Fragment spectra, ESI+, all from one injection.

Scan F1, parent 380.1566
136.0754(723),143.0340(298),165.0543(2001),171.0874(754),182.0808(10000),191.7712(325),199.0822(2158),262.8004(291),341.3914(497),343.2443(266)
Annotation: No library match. Formula: undetermined. RT = 1.3 min

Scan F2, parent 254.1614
68.9430(329),68.9461(321),68.9608(308),68.9670(281),69.0000(276),194.1283(5762) "C10H16N3O+ (CH4N2O lost)",195.1124(10000) "C10H15N2O2+ (CH5N3 lost)",212.1391(442) "C10H18N3O2+ (CH2N2 lost)",220.1066(366),237.1342(3379) "C11H17N4O2+ (NH3 lost)"
Annotation: [M+H]+ of C11H19N5O2; a weak lead is Verpacamide A, NC(N)=NCCCC1NC(=O)C2CCCN2C1=O or something close to it. Estimated probability 0.56. RT = 1.5 min.
Structure candidates for C11H19N5O2 [M+H]+, most likely first: Verpacamide A, NC(N)=NCCCC1NC(=O)C2CCCN2C1=O, p=0.56; not listed, p=0.44

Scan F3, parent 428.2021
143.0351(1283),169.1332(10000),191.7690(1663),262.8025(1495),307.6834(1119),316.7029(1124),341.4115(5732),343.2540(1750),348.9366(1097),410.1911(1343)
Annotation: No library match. Formula: undetermined. Neutral losses: H2O to 410.1911. RT = 1.7 min

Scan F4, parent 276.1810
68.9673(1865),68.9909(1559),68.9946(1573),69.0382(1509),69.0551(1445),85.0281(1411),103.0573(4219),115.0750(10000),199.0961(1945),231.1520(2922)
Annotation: The ion is C13H26NO5+. This scan alone may not settle the call. Much of the strong signal is not assigned to this ion. RT = 2.1 min

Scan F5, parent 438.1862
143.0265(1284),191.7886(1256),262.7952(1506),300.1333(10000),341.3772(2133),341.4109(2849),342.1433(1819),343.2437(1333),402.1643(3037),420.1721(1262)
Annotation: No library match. Formula candidates: C20H28N3O8+ 0.62. If right, neutral C20H27N3O8, [M+H]+. If C20H28N3O8+: peaks explained: 402.1643 C20H24N3O6+, 342.1433 C18H20N3O4+, 300.1333 C16H18N3O3+. Neutral losses: 2 H2O to 402.1643. RT = 2.5 min

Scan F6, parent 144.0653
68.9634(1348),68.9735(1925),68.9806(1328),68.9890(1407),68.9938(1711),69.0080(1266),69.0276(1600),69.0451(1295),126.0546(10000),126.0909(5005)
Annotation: The ion is C6H10NO3+. Much of the strong signal is not assigned to this ion. RT = 2.5 min

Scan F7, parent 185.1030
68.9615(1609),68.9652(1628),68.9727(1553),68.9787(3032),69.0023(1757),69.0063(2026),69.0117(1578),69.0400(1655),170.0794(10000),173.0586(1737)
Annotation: Best ion formula, uncertain: C7H13N4O2+. This scan alone may not settle the call. Much of the strong signal is not assigned to this ion. RT = 2.6 min

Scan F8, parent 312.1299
91.8628(1021),91.8886(1197),91.9148(1094),91.9409(911),143.0356(1082),168.1883(760),180.0875(10000) "C7H10N5O+",191.7706(1486),262.7939(1134),307.6826(991)
Annotation: C12H18N5O5+; most likely C12H17N5O5 as [M+H]+. No structure assigned. Likely class: Purine nucleosides. Estimated probability 0.82. RT = 3.0 min.
Structure candidates for C12H17N5O5 [M+H]+, most likely first: N2,N2-Dimethylguanosine, CN(C)c1nc2c(ncn2C2OC(CO)C(O)C2O)c(=O)[nH]1, p=0.44; not listed, p=0.56

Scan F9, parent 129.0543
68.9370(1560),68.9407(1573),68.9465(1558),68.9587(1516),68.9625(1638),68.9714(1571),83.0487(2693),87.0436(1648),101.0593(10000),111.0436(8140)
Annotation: The ion is C6H9O3+. Much of the strong signal is not assigned to this ion. RT = 3.2 min

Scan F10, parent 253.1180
68.9286(373),68.9512(400),68.9615(412),68.9820(287),68.9989(268),127.0388(381),148.1116(10000) "C10H14N+",165.1381(3315) "C10H17N2+ (C2O4 lost)",192.1014(3792) "C11H14NO2+ (CH3NO2 lost)",235.1163(307)
Annotation: Best ion formula, uncertain: C12H17N2O4+. This spectrum alone may not be enough to confirm it. Estimated probability 0.72. RT = 3.2 min

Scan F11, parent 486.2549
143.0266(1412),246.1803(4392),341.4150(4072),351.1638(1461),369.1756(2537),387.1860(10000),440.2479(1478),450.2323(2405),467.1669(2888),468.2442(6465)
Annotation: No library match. Formula candidates: C24H41ClN3O3S+ 0.15. Neutral losses: H2O to 468.2442, 2 H2O to 450.2323, CH2O2 to 440.2479. RT = 3.2 min

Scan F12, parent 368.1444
91.8715(745),91.9228(660),143.0414(789),235.1068(3843) "C12H15N2O3+",262.7860(726),263.1020(7603) "C13H15N2O4+",332.1212(776),341.3990(2325),343.2281(748),350.1339(10000) "C16H20N3O6+ (H2O lost)"
Annotation: Best ion formula, uncertain: C16H22N3O7+. Estimated probability 0.59. RT = 3.5 min

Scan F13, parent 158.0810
55.0538(2815) "C4H7+",68.9411(260),68.9436(354),68.9529(322),68.9765(343),69.0058(223),83.0487(10000) "C5H7O+ (C2H5NO2 lost)",91.8787(235),140.0701(1251) "C7H10NO2+ (H2O lost)",140.9998(265)
Annotation: The ion is C7H12NO3+. This scan alone may not settle the call. Estimated probability 0.98. RT = 3.9 min

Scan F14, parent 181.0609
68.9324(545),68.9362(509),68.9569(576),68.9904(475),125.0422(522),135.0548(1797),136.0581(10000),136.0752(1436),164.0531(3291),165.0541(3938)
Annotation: Best ion formula, uncertain: C8H9N2O3+. Much of the strong signal is not assigned to this ion. RT = 4.1 min

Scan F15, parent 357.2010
91.8789(834),91.9049(793),143.0337(1109) "C6H7O4+",262.7946(708),287.0077(740),307.6785(874),309.1804(5430) "C16H25N2O4+ (CH4O2 lost)",339.1906(10000) "C17H27N2O5+ (H2O lost)",341.3871(736),343.2408(863)
Annotation: Best ion formula, uncertain: C17H29N2O6+. Estimated probability 0.85. RT = 4.2 min

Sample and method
Sample origin: Homo sapiens
Instrument: LTQ Orbitrap
Method: positive ionization, DDA, LTQ Orbitrap
Time: 120 min
Material: urine
Treatment: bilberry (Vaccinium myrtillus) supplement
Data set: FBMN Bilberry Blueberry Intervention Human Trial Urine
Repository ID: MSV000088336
